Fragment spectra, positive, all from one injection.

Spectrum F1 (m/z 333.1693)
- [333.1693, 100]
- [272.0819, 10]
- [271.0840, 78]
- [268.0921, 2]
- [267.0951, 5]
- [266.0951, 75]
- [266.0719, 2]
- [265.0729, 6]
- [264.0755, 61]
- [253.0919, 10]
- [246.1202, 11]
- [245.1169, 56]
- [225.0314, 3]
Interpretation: Ion formula C19H25O5+; adduct and structure open. A better scan would help confirm this.

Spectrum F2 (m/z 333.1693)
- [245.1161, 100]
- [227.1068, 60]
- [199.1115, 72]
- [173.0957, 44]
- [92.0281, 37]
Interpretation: C19H25O5+; most likely C19H24O5 as [M+H]+. No structure assigned. (p = 0.71).
Annotated peaks: 173.0957 = C12H13O+ (loss of C7H12O4) | 199.1115 = C14H15O+ (loss of C5H10O4) | 227.1068 = C15H15O2+ (loss of C4H10O3)
Possible structures for C19H24O5 [M+H]+ (probability): 0.07 C=C1C(=O)OC2C1C(OC(=O)C(C)C)C=C(C)C1(O)CC=C(C)C21 | 0.06 C=C1C(=O)OC2C1C(OC(=O)C(C)C)CC(C)C1C(=O)C=C(C)C21 (in silico) | 0.87 none of these

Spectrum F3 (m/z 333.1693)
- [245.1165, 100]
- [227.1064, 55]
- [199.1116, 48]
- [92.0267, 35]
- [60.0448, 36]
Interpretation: C19H25O5+; most likely C19H24O5 as [M+H]+. No structure assigned. (p = 0.71).
Annotated peaks: 199.1116 = C14H15O+ (loss of C5H10O4) | 227.1064 = C15H15O2+ (loss of C4H10O3) | 245.1165 = C15H17O3+ (loss of C4H8O2)
Possible structures for C19H24O5 [M+H]+ (probability): 0.07 C=C1C(=O)OC2C1C(OC(=O)C(C)C)C=C(C)C1(O)CC=C(C)C21 | 0.06 C=C1C(=O)OC2C1C(OC(=O)C(C)C)CC(C)C1C(=O)C=C(C)C21 (in silico) | 0.87 none of these

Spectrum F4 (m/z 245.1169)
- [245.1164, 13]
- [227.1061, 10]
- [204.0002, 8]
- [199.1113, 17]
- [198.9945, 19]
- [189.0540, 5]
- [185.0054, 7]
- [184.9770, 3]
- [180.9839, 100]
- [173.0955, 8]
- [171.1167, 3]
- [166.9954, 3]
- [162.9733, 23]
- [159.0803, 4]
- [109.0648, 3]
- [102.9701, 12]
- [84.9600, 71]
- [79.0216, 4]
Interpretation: Ion formula C15H17O3+; adduct and structure open. Possibly formed in the source. Much of the strong signal is not assigned to this ion.

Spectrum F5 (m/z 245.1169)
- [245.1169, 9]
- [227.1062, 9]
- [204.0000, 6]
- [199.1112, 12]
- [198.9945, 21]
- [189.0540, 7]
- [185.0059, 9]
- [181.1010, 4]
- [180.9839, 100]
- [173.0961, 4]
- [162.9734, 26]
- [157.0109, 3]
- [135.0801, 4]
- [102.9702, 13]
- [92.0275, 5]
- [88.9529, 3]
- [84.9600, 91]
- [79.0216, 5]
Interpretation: Ion formula C15H17O3+; adduct and structure open. Possibly formed in the source. Much of the strong signal is not assigned to this ion.

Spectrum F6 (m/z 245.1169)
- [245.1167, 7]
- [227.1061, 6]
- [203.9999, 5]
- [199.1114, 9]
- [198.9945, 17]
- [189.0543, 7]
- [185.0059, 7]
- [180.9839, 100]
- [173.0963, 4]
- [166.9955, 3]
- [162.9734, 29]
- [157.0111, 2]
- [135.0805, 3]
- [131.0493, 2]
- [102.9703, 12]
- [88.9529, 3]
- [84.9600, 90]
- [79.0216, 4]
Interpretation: Ion formula C15H17O3+; adduct and structure open. Possibly formed in the source. Much of the strong signal is not assigned to this ion.

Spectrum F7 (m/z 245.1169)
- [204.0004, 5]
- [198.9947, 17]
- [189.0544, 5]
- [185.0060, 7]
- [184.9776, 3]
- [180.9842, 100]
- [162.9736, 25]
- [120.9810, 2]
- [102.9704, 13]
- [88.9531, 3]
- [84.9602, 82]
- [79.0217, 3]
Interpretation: Ion formula C15H17O3+; adduct and structure open. Possibly formed in the source. Much of the strong signal is not assigned to this ion.

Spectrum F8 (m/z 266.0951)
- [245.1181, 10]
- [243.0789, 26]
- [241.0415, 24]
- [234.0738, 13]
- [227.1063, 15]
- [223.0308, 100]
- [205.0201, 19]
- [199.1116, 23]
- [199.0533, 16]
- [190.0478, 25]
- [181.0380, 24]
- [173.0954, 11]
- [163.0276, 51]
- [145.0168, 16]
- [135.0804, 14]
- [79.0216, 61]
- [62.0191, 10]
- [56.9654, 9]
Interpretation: By mass alone: 135.0804 C9H11O+.
